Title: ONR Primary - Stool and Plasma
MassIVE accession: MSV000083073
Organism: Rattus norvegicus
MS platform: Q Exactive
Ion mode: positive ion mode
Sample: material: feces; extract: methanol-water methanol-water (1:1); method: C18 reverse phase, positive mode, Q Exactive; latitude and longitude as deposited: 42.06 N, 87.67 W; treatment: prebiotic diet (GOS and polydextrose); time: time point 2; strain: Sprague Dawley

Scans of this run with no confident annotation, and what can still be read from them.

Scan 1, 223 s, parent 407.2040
over 50% at m/z 407.2035 [precursor].
4 to 15% at m/z 81.0702 [C6H9+],109.1015 [C8H13+],119.0858 [C9H11+],135.0798 [C9H11O+],353.2464,371.1819,389.1909.
up to 4% at m/z 50.0459,93.0703 [C7H9+],97.8880,105.0698 [C8H9+],133.1011 [C10H13+],145.1012 [C11H13+],147.1165 [C11H15+],159.1171 [C12H15+],161.1321 [C12H17+],169.1004 [C13H13+],171.1171 [C13H15+],246.2861,265.1982,390.8417.
Annotation: Tentative composition C20H32NaO7+. (p = 0.74)

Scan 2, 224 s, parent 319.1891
over 50% at m/z 194.1172,319.1904 [precursor].
15 to 50% at m/z 81.0704 [C6H9+],93.0705 [C7H9+],95.0860 [C7H11+],105.0703 [C8H9+],107.0857 [C8H11+],121.1015 [C9H13+],131.0858 [C10H11+],133.1007 [C10H13+],145.1012 [C11H13+],147.1172 [C11H15+],166.0862,255.1740 [C18H23O+],273.1847 [C18H25O2+],301.1406,301.1792 [C19H25O3+].
4 to 15% at m/z 69.0705 [C5H9+],109.1014 [C8H13+],119.0858 [C9H11+],135.1164 [C10H15+],148.0753,149.0960 [C10H13O+],151.0757 [C9H11O2+],161.0959 [C11H13O+],191.1064 [C12H15O2+],199.1479 [C15H19+],283.1691 [C19H23O2+].
Annotation: Tentative composition C19H27O4+. This scan alone may not settle the call. (p = 0.66)

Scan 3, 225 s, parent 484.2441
over 50% at m/z 359.1597 [C19H23N2O5+].
4 to 15% at m/z 65.9442,82.1021,83.0859 [C6H11+],110.1417,140.0688,184.0886,207.0584,360.1640,369.0146,371.2557,484.2421 [precursor].
up to 4% at m/z 56.9479.
Annotation: Tentative composition C26H34N3O6+. This scan alone may not settle the call. (p = 0.73)

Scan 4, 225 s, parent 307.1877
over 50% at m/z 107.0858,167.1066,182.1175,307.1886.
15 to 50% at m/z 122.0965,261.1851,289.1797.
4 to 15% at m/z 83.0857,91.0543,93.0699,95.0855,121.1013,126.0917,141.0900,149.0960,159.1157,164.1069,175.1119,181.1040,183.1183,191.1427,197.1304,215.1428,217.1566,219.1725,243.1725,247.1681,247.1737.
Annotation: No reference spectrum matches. Formula: undetermined. Losses from the precursor: C2H4O2 to 247.1681. Small ions: 126.0917 C7H12NO+, 122.0965 C8H12N+, 121.1013 C9H13+, 107.0858 C8H11+, 95.0855 C7H11+, 83.0857 C6H11+.

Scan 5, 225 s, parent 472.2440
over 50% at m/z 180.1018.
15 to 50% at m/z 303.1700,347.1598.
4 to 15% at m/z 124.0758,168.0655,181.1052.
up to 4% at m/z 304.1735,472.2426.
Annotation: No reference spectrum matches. Formula candidates: C25H34N3O6+ (80% of fragment height). Small ions: 168.0655 C8H10NO3+, 124.0758 C7H10NO+.

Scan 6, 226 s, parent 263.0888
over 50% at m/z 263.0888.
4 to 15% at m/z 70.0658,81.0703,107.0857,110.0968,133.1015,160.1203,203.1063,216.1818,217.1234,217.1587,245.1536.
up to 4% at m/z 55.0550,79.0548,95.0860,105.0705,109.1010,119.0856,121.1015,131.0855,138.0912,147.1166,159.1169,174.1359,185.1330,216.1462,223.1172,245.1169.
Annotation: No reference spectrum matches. Formula: undetermined. Small ions: 133.1015 C10H13+, 131.0855 C10H11+, 121.1015 C9H13+, 119.0856 C9H11+, 110.0968 C7H12N+, 109.1010 C8H13+, 107.0857 C8H11+, 105.0705 C8H9+, 95.0860 C7H11+, 81.0703 C6H9+.

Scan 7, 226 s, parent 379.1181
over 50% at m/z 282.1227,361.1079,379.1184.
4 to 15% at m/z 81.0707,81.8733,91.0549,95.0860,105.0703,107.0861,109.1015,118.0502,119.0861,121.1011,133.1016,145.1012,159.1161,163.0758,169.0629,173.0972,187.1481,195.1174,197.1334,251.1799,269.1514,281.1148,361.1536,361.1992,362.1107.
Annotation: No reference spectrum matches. Formula candidates: C17H24NaO6S+ (67% of fragment height). Losses from the precursor: H2O to 361.1079. Small ions: 145.1012 C11H13+, 133.1016 C10H13+, 121.1011 C9H13+, 119.0861 C9H11+, 118.0502 C4H8NO3+, 109.1015 C8H13+, 107.0861 C8H11+, 105.0703 C8H9+, 95.0860 C7H11+.

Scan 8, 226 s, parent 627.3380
over 50% at m/z 377.1709 [C19H25N2O6+].
15 to 50% at m/z 502.2548 [C26H36N3O7+].
4 to 15% at m/z 70.0662 [C4H8N+],83.0861 [C6H11+],86.0970 [C5H12N+],126.0917 [C7H12NO+],180.1022 [C10H14NO2+],299.1376,305.1898 [C22H25O+],359.1628,365.1675 [C13H25N4O8+],378.1713,402.3113 [C24H40N3O2+],433.0018,466.2329 [C26H32N3O5+],467.8299,484.2476 [C31H34NO4+],503.2562,554.8574,601.0646.
up to 4% at m/z 52.9497,60.0266.
Annotation: Tentative composition C33H47N4O8+. (p = 0.63)

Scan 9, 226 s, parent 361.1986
over 50% at m/z 361.1990 [precursor].
15 to 50% at m/z 319.1875 [C17H28NaO4+].
4 to 15% at m/z 320.1916,343.1542.
up to 4% at m/z 69.0706 [C5H9+],81.0706 [C6H9+],95.0860 [C7H11+],105.0705 [C8H9+],107.0860 [C8H11+],109.1023 [C8H13+],119.0857 [C9H11+],121.1014 [C9H13+],133.1013 [C10H13+],147.1173 [C11H15+],161.0957 [C11H13O+],163.0758 [C10H11O2+],165.0214.
Annotation: Tentative composition C19H30NaO5+. Another ion of the same compound would help confirm this. (p = 0.87)

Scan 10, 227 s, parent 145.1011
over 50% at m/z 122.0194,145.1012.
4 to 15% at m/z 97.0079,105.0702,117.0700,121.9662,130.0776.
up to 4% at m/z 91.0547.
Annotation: The ion is C11H13+. Possibly formed in the source. Some main peaks are unassigned, so the spectrum may be mixed.

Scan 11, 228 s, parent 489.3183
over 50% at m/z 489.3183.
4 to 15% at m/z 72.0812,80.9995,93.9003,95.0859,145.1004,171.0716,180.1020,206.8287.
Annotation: Tentative composition C27H46NaO6+. This scan alone may not settle the call.

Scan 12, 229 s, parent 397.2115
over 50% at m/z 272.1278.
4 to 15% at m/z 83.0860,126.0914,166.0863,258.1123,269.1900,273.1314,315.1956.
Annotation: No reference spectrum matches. Formula candidates: C23H29N2O4+ (82% of fragment height). Top candidate: [M+H]+ of C23H28N2O4. Under C23H29N2O4+: fragments: 315.1956 C20H27O3+, 272.1278 C16H18NO3+, 269.1900 C19H25O+, 258.1123 C15H16NO3+, 166.0863 C9H12NO2+, 126.0914 C7H12NO+, 83.0860 C6H11+.

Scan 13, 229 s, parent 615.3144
over 50% at m/z 202.0838 [C10H13NNaO2+].
15 to 50% at m/z 148.0731 [C7H11NNaO+],190.0842 [C9H13NNaO2+],313.1511 [C13H21N4O5+],315.1675,325.1522 [C17H22N2NaO3+],490.2330,615.3165 [precursor].
4 to 15% at m/z 50.0483,62.8978,72.0812 [C4H10N+],86.0970 [C5H12N+],156.0773 [C6H10N3O2+],158.0950 [C9H13NNa+],327.1659 [C14H23N4O5+],366.1558 [C19H23N2NaO4+•],367.1625.
Annotation: Tentatively Urobilinogen, CCC1=C(C)C(Cc2[nH]c(Cc3[nH]c(CC4NC(=O)C(C)=C4CC)c(C)c3CCC(=O)O)c(CCC(=O)O)c2C)NC1=O (C33H44N4O6, [M+Na]+). Likely class: Tetrapyrroles and derivatives. (p = 0.67).
Candidates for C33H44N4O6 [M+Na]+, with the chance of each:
  Urobilinogen, CCC1=C(C)C(Cc2[nH]c(Cc3[nH]c(CC4NC(=O)C(C)=C4CC)c(C)c3CCC(=O)O)c(CCC(=O)O)c2C)NC1=O (67%)
  CCC1=C(C)C(Cc2[nH]c(Cc3[nH]c(CC4NC(=O)C(CC)=C4C)c(C)c3CCC(=O)O)c(CCC(=O)O)c2C)NC1=O (8%)
  none of these (25%)

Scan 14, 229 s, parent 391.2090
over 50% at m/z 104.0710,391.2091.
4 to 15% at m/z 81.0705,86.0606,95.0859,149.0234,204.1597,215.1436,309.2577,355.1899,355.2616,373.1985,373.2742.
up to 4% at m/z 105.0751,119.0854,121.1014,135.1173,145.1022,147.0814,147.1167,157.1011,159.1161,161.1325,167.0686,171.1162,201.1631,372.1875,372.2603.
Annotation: Ion C20H32NaO6+, likely [M+Na]+ of C20H32O6; structure open.

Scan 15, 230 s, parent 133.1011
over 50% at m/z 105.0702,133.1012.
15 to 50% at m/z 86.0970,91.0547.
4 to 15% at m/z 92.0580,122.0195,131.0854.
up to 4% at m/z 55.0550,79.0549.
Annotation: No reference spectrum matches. Formula: undetermined. Losses from the precursor: C2H4 to 105.0702, C3H6 to 91.0547. Small ions: 131.0854 C10H11+, 105.0702 C8H9+, 91.0547 C7H7+. Commonly read as 91.0547 (benzyl or tropylium), though other structures fit.

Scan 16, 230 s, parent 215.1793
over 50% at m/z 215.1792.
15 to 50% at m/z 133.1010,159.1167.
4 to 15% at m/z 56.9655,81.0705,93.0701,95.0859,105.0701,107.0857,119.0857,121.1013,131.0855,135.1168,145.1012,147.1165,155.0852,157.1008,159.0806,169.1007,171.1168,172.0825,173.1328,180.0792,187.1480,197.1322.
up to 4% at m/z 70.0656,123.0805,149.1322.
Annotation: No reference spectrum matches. Formula: undetermined. Losses from the precursor: C2H4 to 187.1480, C3H6 to 173.1328, C4H8 to 159.1167, C5H8 to 147.1165. Small ions: 173.1328 C13H17+, 171.1168 C13H15+, 159.1167 C12H15+, 149.1322 C11H17+, 147.1165 C11H15+, 145.1012 C11H13+, 135.1168 C10H15+, 133.1010 C10H13+, 131.0855 C10H11+, 121.1013 C9H13+, 119.0857 C9H11+, 107.0857 C8H11+, 105.0701 C8H9+, 95.0859 C7H11+, 93.0701 C7H9+, 81.0705 C6H9+.

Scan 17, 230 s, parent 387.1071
over 50% at m/z 207.0286 [C10H7O5+],387.1071 [precursor].
15 to 50% at m/z 131.0493 [C9H7O+],137.0596 [C8H9O2+],150.0671 [C9H10O2+•],162.0671 [C10H10O2+•],179.0334 [C9H7O4+],209.0444 [C10H9O5+],263.0544 [C13H11O6+],351.2326,369.2436.
4 to 15% at m/z 81.0703 [C6H9+],93.0702 [C7H9+],95.0859 [C7H11+],105.0700 [C8H9+],119.0492 [C8H7O+],133.1013 [C10H13+],145.1009 [C11H13+],149.0599 [C9H9O2+],159.1167 [C12H15+],163.0754 [C10H11O2+],180.0785 [C10H12O3+•],221.0446 [C11H9O5+],233.0446 [C12H9O5+],323.2367,333.2209,337.0705 [C19H13O6+],341.2474.
Annotation: Likely Cleomiscosin A, COc1cc(C2Oc3c(OC)cc4ccc(=O)oc4c3OC2CO)ccc1O or a close isomer (C20H18O8, [M+H]+). Likely class: Coumarinolignans. (p = 0.87).
Candidates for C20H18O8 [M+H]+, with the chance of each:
  Cleomiscosin B, COc1cc(C2Oc3c(c(OC)cc4ccc(=O)oc34)OC2CO)ccc1O (13%)
  Cleomiscosin A, COc1cc(C2Oc3c(OC)cc4ccc(=O)oc4c3OC2CO)ccc1O (12%)
  none of these (75%)

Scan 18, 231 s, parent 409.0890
over 50% at m/z 81.0704 [C6H9+],95.0859 [C7H11+],145.1013 [C11H13+],157.1011 [C12H13+],229.0109 [C10H6NaO5+],391.2112,409.0902 [precursor].
15 to 50% at m/z 53.0740,54.0540,107.0856 [C8H11+],109.1020 [C8H13+],111.0808 [C7H11O+],116.0168,121.1013 [C9H13+],133.1014 [C10H13+],136.0521 [C8H8O2+•],169.0860 [C9H13O3+],183.1167 [C14H15+],202.9264,209.1324 [C16H17+],231.9884,279.2088,300.1234.
Annotation: Tentative composition C20H18NaO8+. (p = 0.74)

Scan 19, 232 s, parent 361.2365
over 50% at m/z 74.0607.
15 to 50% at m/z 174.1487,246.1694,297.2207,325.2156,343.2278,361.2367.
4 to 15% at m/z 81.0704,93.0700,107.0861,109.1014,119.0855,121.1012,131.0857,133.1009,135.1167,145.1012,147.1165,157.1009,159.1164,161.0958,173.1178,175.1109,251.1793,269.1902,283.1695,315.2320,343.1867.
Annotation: Tentative composition C22H33O4+.
